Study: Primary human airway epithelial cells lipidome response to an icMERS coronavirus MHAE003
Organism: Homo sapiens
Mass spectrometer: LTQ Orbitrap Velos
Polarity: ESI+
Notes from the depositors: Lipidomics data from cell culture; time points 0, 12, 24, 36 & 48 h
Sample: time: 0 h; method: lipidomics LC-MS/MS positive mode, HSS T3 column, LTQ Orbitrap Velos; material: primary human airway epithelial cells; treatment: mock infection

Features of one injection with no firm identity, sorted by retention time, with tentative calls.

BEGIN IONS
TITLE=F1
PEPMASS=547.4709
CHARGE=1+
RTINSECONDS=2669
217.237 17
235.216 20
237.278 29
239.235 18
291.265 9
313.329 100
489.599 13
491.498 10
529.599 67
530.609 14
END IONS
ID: The ion is C35H63O4+. A better scan would help confirm this.

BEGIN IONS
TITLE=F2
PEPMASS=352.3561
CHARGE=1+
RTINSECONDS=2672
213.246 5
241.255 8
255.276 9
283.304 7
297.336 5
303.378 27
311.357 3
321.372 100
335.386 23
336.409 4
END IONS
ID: The ion is C23H46NO+. A better scan would help confirm this. Some main peaks are unassigned, so the spectrum may be mixed.

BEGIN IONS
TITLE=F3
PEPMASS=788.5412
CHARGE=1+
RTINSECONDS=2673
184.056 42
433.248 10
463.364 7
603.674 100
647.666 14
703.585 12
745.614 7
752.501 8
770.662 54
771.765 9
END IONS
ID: Ion formula probably C42H79NO10P+. Some main peaks are unassigned, so the spectrum may be mixed.

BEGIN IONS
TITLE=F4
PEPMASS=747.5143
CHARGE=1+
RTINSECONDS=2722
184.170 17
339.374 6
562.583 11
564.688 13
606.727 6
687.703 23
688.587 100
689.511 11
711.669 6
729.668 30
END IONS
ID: Ion formula probably C40H76O10P+. This ion alone may not settle the call. Some main peaks are unassigned, so the spectrum may be mixed.

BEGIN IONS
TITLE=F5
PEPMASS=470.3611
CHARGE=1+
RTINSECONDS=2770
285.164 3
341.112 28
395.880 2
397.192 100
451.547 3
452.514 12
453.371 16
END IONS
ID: Ion formula probably C30H48NO3+. A better scan would help confirm this. Some main peaks are unassigned, so the spectrum may be mixed.

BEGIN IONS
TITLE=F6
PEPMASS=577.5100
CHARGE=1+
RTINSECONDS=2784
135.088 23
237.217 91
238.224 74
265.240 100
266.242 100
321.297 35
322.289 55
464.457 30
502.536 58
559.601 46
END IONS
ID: No formula scored well. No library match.

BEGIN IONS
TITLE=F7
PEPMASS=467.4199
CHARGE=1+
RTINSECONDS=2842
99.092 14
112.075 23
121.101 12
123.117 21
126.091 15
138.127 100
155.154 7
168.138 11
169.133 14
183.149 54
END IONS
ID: Likely formula C28H54N2O3 ([M+H]+, ion C28H55N2O3+). Likely class: Fatty Acyls.
Peaks: 99.092: C5H11N2+; 112.075: C6H10NO+; 121.101: C9H13+; 123.117: C9H15+; 126.091: C7H12NO+; 138.127: C9H16N+; 155.154: C9H19N2+; 168.138: C10H18NO+; 169.133: C9H17N2O+; 183.149: C10H19N2O+

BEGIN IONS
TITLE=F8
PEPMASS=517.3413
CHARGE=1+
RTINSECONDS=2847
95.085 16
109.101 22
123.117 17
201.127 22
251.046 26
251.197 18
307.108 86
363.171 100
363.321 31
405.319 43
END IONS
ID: By mass alone: 123.117 C9H15+, 109.101 C8H13+, 95.085 C7H11+. No formula scored well. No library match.
